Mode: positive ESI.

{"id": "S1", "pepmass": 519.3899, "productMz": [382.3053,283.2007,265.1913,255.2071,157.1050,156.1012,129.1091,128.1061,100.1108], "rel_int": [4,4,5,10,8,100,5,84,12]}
Small ions: 100.1108 C6H14N+. Tentative formulas, best first: C34H51N2O2+ (88% of fragment height). RT = 436 s

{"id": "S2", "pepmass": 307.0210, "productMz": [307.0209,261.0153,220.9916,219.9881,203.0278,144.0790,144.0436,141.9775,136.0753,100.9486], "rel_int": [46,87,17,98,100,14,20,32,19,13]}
Ion formula C13H11N2O3S2+; adduct and structure open. RT = 445 s.
Annotated peaks: m/z 141.9775 C5H4NS2+; m/z 144.0436 C9H6NO+; m/z 144.0790 C10H10N+; m/z 219.9881 C10H6NOS2+; m/z 261.0153 C12H9N2OS2+; m/z 307.0209 C13H11N2O3S2+ (precursor)

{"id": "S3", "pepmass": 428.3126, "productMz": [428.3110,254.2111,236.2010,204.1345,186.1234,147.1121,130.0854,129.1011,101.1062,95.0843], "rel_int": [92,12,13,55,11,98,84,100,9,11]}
Best ion formula, uncertain: C22H42N3O5+. RT = 455 s.
Chance of each structure for C22H41N3O5 [M+H]+: CCCCC=CCCCCCC(O)CC(=O)NCC(=O)NC(CCCCN)C(=O)O (in silico) 0.18; other 0.82
Annotated peaks: m/z 95.0843 C7H11+; m/z 101.1062 C5H13N2+; m/z 130.0854 C6H12NO2+; m/z 147.1121 C6H15N2O2+; m/z 186.1234 C8H16N3O2+; m/z 236.2010 C15H26NO+; m/z 254.2111 C15H28NO2+; m/z 428.3110 C22H42N3O5+ (precursor)

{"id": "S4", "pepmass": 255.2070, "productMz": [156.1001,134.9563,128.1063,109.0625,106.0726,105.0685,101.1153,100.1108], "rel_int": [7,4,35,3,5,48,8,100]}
Small ions: 100.1108 C6H14N+. Tentative formulas, best first: C14H27N2O2+ (70% of fragment height). RT = 463 s

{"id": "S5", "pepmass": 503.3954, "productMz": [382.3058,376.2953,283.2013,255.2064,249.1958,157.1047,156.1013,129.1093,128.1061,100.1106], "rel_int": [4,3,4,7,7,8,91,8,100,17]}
[M+H]+ of C29H50N4O3; a weak lead is CNC(CC(C)C)C(=O)N(C)C(CC(C)C)C(=O)N(C)C(CC(C)C)C(=O)NCCc1ccccc1 or something close to it. Likely class: Carboxylic acids and derivatives. RT = 464 s.
Chance of each structure for C29H50N4O3 [M+H]+: CNC(CC(C)C)C(=O)N(C)C(CC(C)C)C(=O)N(C)C(CC(C)C)C(=O)NCCc1ccccc1 0.67; other 0.33
Annotated peaks: m/z 100.1106 C6H14N+; m/z 128.1061 C7H14NO+; m/z 156.1013 C8H14NO2+; m/z 249.1958 C15H25N2O+

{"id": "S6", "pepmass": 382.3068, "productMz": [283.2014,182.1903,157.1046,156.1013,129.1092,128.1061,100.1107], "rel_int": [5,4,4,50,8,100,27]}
Small ions: 100.1107 C6H14N+. Tentative formulas, best first: C19H45NO4P+ (76% of fragment height). RT = 466 s

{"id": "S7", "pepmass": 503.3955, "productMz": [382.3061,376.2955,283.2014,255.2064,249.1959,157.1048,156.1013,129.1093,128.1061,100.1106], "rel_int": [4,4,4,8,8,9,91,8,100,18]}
[M+H]+ of C29H50N4O3; a weak lead is CNC(CC(C)C)C(=O)N(C)C(CC(C)C)C(=O)N(C)C(CC(C)C)C(=O)NCCc1ccccc1 or something close to it. RT = 467 s.
Chance of each structure for C29H50N4O3 [M+H]+: CNC(CC(C)C)C(=O)N(C)C(CC(C)C)C(=O)N(C)C(CC(C)C)C(=O)NCCc1ccccc1 0.67; other 0.33
Annotated peaks: m/z 100.1106 C6H14N+; m/z 128.1061 C7H14NO+; m/z 156.1013 C8H14NO2+; m/z 249.1959 C15H25N2O+

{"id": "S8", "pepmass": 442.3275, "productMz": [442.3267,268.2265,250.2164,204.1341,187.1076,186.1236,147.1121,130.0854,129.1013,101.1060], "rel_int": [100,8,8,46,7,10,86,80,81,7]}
C23H44N3O5+; most likely C23H43N3O5 as [M+H]+. No structure assigned. RT = 476 s.
Annotated peaks: m/z 101.1060 C5H13N2+; m/z 130.0854 C6H12NO2+; m/z 147.1121 C6H15N2O2+; m/z 187.1076 C8H15N2O3+; m/z 250.2164 C16H28NO+; m/z 268.2265 C16H30NO2+; m/z 442.3267 C23H44N3O5+ (precursor)

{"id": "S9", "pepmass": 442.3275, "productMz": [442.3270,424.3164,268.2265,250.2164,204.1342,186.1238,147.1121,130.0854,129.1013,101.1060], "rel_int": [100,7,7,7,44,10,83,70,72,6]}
C23H44N3O5+; most likely C23H43N3O5 as [M+H]+. No structure assigned. RT = 477 s.
Annotated peaks: m/z 101.1060 C5H13N2+; m/z 130.0854 C6H12NO2+; m/z 147.1121 C6H15N2O2+; m/z 250.2164 C16H28NO+; m/z 268.2265 C16H30NO2+; m/z 424.3164 C23H42N3O4+; m/z 442.3270 C23H44N3O5+ (precursor)

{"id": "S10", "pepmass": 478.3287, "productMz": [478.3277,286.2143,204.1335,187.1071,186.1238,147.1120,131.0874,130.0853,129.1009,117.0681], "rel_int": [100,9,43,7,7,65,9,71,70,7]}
Best ion formula, uncertain: C26H44N3O5+. RT = 485 s.
Annotated peaks: m/z 117.0681 C9H9+; m/z 130.0853 C6H12NO2+; m/z 147.1120 C6H15N2O2+; m/z 187.1071 C8H15N2O3+; m/z 204.1335 C8H18N3O3+; m/z 286.2143 C19H28NO+; m/z 478.3277 C26H44N3O5+ (precursor)

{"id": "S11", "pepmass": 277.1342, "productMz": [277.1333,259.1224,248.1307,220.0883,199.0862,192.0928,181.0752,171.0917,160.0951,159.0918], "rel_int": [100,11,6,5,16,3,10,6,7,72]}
Best ion formula, uncertain: C18H17N2O+. RT = 491 s.
Annotated peaks: m/z 159.0918 C10H11N2+; m/z 171.0917 C11H11N2+; m/z 181.0752 C12H9N2+; m/z 199.0862 C12H11N2O+; m/z 259.1224 C18H15N2+; m/z 277.1333 C18H17N2O+ (precursor)

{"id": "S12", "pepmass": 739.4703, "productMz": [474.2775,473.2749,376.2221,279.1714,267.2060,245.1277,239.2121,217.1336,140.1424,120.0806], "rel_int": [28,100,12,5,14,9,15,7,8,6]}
C40H63N6O7+; most likely C40H62N6O7 as [M+H]+. No structure assigned. RT = 513 s.
Annotated peaks: m/z 140.1424 C9H18N+; m/z 217.1336 C13H17N2O+; m/z 239.2121 C14H27N2O+

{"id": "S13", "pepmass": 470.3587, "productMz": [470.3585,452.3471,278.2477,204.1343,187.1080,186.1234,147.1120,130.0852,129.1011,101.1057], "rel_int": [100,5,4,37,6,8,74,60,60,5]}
C25H48N3O5+; most likely C25H47N3O5 as [M+H]+. No structure assigned. RT = 525 s.
Annotated peaks: m/z 101.1057 C5H13N2+; m/z 130.0852 C6H12NO2+; m/z 147.1120 C6H15N2O2+; m/z 186.1234 C8H16N3O2+; m/z 278.2477 C18H32NO+; m/z 452.3471 C25H46N3O4+; m/z 470.3585 C25H48N3O5+ (precursor)

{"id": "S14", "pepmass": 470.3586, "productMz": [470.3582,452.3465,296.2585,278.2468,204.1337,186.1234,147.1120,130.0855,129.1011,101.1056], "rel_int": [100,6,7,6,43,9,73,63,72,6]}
C25H48N3O5+; most likely C25H47N3O5 as [M+H]+. No structure assigned. RT = 526 s.
Annotated peaks: m/z 101.1056 C5H13N2+; m/z 130.0855 C6H12NO2+; m/z 147.1120 C6H15N2O2+; m/z 186.1234 C8H16N3O2+; m/z 204.1337 C8H18N3O3+; m/z 278.2468 C18H32NO+; m/z 296.2585 C18H34NO2+; m/z 452.3465 C25H46N3O4+; m/z 470.3582 C25H48N3O5+ (precursor)

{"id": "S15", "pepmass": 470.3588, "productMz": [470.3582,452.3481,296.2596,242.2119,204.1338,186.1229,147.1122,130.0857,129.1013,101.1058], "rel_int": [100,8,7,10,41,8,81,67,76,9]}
C25H48N3O5+; most likely C25H47N3O5 as [M+H]+. No structure assigned. RT = 528 s.
Annotated peaks: m/z 101.1058 C5H13N2+; m/z 130.0857 C6H12NO2+; m/z 147.1122 C6H15N2O2+; m/z 186.1229 C8H16N3O2+; m/z 204.1338 C8H18N3O3+; m/z 242.2119 C14H28NO2+; m/z 296.2596 C18H34NO2+; m/z 452.3481 C25H46N3O4+; m/z 470.3582 C25H48N3O5+ (precursor)

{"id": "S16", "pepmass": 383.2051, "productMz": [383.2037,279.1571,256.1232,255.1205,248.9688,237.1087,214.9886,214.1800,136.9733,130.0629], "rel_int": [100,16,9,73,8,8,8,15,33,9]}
No annotation. RT = 529 s

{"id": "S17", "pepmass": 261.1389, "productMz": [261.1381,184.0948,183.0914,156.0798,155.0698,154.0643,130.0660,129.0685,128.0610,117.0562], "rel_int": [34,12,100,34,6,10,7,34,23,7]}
[M+H]+ of C18H16N2; a weak lead is 2,5-dibenzylpyrazine, c1ccc(Cc2cnc(Cc3ccccc3)cn2)cc1 or something close to it. RT = 553 s.
Chance of each structure for C18H16N2 [M+H]+: 2,5-dibenzylpyrazine, c1ccc(Cc2cnc(Cc3ccccc3)cn2)cc1 0.37; 4,6-dibenzylpyrimidine, c1ccc(Cc2cc(Cc3ccccc3)ncn2)cc1 0.04; other 0.59
Annotated peaks: m/z 129.0685 C10H9+; m/z 154.0643 C11H8N+; m/z 156.0798 C11H10N+; m/z 183.0914 C12H11N2+; m/z 261.1381 C18H17N2+ (precursor)

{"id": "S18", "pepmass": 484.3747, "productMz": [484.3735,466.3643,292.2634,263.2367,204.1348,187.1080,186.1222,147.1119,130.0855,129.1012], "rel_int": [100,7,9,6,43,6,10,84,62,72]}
C26H50N3O5+; most likely C26H49N3O5 as [M+H]+. No structure assigned. RT = 555 s.
Annotated peaks: m/z 130.0855 C6H12NO2+; m/z 147.1119 C6H15N2O2+; m/z 186.1222 C8H16N3O2+; m/z 187.1080 C8H15N2O3+; m/z 263.2367 C18H31O+; m/z 292.2634 C19H34NO+; m/z 466.3643 C26H48N3O4+; m/z 484.3735 C26H50N3O5+ (precursor)

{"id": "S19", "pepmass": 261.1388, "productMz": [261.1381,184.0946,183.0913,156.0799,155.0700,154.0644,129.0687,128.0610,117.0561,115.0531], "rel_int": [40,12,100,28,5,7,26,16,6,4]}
[M+H]+ of C18H16N2; a weak lead is 2,5-dibenzylpyrazine, c1ccc(Cc2cnc(Cc3ccccc3)cn2)cc1 or something close to it. RT = 556 s.
Chance of each structure for C18H16N2 [M+H]+: 2,5-dibenzylpyrazine, c1ccc(Cc2cnc(Cc3ccccc3)cn2)cc1 0.37; 4,6-dibenzylpyrimidine, c1ccc(Cc2cc(Cc3ccccc3)ncn2)cc1 0.04; other 0.59
Annotated peaks: m/z 115.0531 C9H7+; m/z 129.0687 C10H9+; m/z 154.0644 C11H8N+; m/z 156.0799 C11H10N+; m/z 183.0913 C12H11N2+; m/z 261.1381 C18H17N2+ (precursor)

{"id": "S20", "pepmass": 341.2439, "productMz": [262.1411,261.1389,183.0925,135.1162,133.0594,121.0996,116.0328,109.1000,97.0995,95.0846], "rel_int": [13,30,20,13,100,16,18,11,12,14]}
Tentatively the lipid FA 14:1 amide of asparagine (C18H32N2O4, [M+H]+). RT = 559 s.
Annotated peaks: m/z 95.0846 C7H11+; m/z 97.0995 C7H13+; m/z 109.1000 C8H13+; m/z 116.0328 C4H6NO3+; m/z 121.0996 C9H13+; m/z 133.0594 C4H9N2O3+; m/z 135.1162 C10H15+

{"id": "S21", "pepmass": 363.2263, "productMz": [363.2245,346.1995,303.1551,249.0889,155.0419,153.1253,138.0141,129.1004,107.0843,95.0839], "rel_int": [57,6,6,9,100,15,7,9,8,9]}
Tentatively the lipid FA 14:1 amide of asparagine (C18H32N2O4, [M+Na]+). Another ion of the same compound would help confirm this. RT = 559 s.
Annotated peaks: m/z 107.0843 C8H11+; m/z 138.0141 C4H5NNaO3+; m/z 155.0419 C4H8N2NaO3+; m/z 303.1551 C16H24NaO4+; m/z 346.1995 C18H29NNaO4+

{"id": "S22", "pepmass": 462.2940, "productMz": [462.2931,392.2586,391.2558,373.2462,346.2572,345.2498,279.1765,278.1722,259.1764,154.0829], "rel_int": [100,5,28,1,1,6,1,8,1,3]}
C23H41N3NaO5+; most likely C23H41N3O5 as [M+Na]+. No structure assigned. Another ion of the same compound would help confirm this. RT = 562 s.
Annotated peaks: m/z 346.2572 C18H36NO5+; m/z 462.2931 C23H41N3NaO5+ (precursor)

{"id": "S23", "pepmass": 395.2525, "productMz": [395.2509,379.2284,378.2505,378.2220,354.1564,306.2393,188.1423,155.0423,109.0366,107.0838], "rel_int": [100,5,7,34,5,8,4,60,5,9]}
Best ion formula, uncertain: C19H36N2NaO5+. RT = 573 s.
Chance of each structure for C19H36N2O5 [M+Na]+: CCCCCCCCCCCCC(O)CC(=O)NC(CC(N)=O)C(=O)O (in silico) 0.20; other 0.80
Annotated peaks: m/z 109.0366 C3H6N2NaO+; m/z 188.1423 C13H18N+; m/z 378.2220 C19H33NNaO5+; m/z 395.2509 C19H36N2NaO5+ (precursor)

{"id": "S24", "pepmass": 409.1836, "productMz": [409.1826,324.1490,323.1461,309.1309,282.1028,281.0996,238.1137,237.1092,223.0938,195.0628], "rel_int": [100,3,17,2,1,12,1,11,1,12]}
C19H30NaO8+; most likely C19H30O8 as [M+Na]+. No structure assigned. This scan alone may not settle the call. RT = 574 s

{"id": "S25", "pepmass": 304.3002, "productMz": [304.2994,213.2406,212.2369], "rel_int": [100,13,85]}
Best ion formula, uncertain: C21H38N+. RT = 581 s.
Annotated peaks: m/z 212.2369 C14H30N+; m/z 304.2994 C21H38N+ (precursor)

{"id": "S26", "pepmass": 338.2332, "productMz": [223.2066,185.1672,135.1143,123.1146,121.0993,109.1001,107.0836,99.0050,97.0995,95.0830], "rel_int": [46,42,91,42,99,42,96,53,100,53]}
Best ion formula, uncertain: C19H32NO4+. Another ion of the same compound would help confirm this. RT = 587 s.
Annotated peaks: m/z 95.0830 C7H11+; m/z 97.0995 C7H13+; m/z 99.0050 C4H3O3+; m/z 107.0836 C8H11+; m/z 109.1001 C8H13+; m/z 121.0993 C9H13+; m/z 123.1146 C9H15+; m/z 135.1143 C10H15+

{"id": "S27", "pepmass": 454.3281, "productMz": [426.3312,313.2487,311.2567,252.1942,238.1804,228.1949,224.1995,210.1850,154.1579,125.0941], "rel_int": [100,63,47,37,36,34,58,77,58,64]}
C24H44N3O5+; most likely C24H43N3O5 as [M+H]+. No structure assigned. This scan alone may not settle the call. RT = 590 s.
Annotated peaks: m/z 125.0941 C8H13O+; m/z 154.1579 C10H20N+; m/z 210.1850 C13H24NO+; m/z 224.1995 C14H26NO+; m/z 228.1949 C13H26NO2+; m/z 238.1804 C14H24NO2+; m/z 252.1942 C15H26NO2+; m/z 311.2567 C19H35O3+; m/z 426.3312 C23H44N3O4+

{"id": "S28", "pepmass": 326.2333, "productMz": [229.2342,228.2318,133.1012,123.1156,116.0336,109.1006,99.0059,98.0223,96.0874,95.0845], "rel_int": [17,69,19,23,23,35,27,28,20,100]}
C18H32NO4+; most likely C18H31NO4 as [M+H]+. No structure assigned. RT = 604 s.
Chance of each structure: CCCCCCCCCCCCCC(=O)NC(=O)C=CC(=O)O as [M+H]+ (in silico) 0.08; N-Myristoyl Aspartic acid, CCCCCCCCCCCCCC(=O)NC(CC(=O)O)C(=O)O as [M+H-H2O]+ 0.03; other 0.89
Annotated peaks: m/z 95.0845 C7H11+; m/z 98.0223 C4H4NO2+; m/z 99.0059 C4H3O3+; m/z 109.1006 C8H13+; m/z 116.0336 C4H6NO3+; m/z 123.1156 C9H15+; m/z 133.1012 C10H13+; m/z 228.2318 C14H30NO+

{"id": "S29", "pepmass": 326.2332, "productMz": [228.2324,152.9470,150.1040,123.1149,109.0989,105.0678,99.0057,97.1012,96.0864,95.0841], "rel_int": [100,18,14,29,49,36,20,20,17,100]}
Best ion formula, uncertain: C18H32NO4+. RT = 607 s.
Annotated peaks: m/z 95.0841 C7H11+; m/z 97.1012 C7H13+; m/z 99.0057 C4H3O3+; m/z 105.0678 C8H9+; m/z 109.0989 C8H13+; m/z 123.1149 C9H15+; m/z 228.2324 C14H30NO+

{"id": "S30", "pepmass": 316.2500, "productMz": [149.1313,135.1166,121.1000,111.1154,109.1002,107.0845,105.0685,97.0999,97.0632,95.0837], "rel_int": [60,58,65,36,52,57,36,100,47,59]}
Best ion formula, uncertain: C17H34NO4+. RT = 609 s.
Annotated peaks: m/z 95.0837 C7H11+; m/z 97.0632 C6H9O+; m/z 97.0999 C7H13+; m/z 105.0685 C8H9+; m/z 107.0845 C8H11+; m/z 109.1002 C8H13+; m/z 111.1154 C8H15+; m/z 121.1000 C9H13+; m/z 135.1166 C10H15+; m/z 149.1313 C11H17+

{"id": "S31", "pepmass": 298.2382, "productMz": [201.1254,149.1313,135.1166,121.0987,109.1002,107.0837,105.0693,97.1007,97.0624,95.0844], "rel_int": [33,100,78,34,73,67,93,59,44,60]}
Best ion formula, uncertain: C17H32NO3+. RT = 609 s.
Annotated peaks: m/z 95.0844 C7H11+; m/z 97.0624 C6H9O+; m/z 97.1007 C7H13+; m/z 105.0693 C8H9+; m/z 107.0837 C8H11+; m/z 109.1002 C8H13+; m/z 121.0987 C9H13+; m/z 135.1166 C10H15+; m/z 149.1313 C11H17+

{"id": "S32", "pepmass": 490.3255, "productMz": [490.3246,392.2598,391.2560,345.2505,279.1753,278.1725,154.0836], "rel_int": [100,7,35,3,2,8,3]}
C25H45N3NaO5+; most likely C25H45N3O5 as [M+Na]+. No structure assigned. RT = 611 s

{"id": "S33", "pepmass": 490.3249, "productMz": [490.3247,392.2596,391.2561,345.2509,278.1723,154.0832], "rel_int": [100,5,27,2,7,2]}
C25H45N3NaO5+; most likely C25H45N3O5 as [M+Na]+. No structure assigned. RT = 614 s

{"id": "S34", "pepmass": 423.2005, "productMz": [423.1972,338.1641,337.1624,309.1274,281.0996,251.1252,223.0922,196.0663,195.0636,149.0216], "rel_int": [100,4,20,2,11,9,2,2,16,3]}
Best ion formula, uncertain: C20H32NaO8+. This scan alone may not settle the call. RT = 618 s.
Annotated peaks: m/z 195.0636 C10H11O4+; m/z 423.1972 C20H32NaO8+ (precursor)

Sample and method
Sample origin: Photorhabdus or Xenorhabdus
MS platform: impact
Preparation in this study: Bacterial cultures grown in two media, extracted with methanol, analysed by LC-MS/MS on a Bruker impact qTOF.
Method: Bruker impact qTOF LC-MS/MS
Extract: methanol
Material: bacterial culture extract
Study: PhotoXeno Thai screen
Keywords: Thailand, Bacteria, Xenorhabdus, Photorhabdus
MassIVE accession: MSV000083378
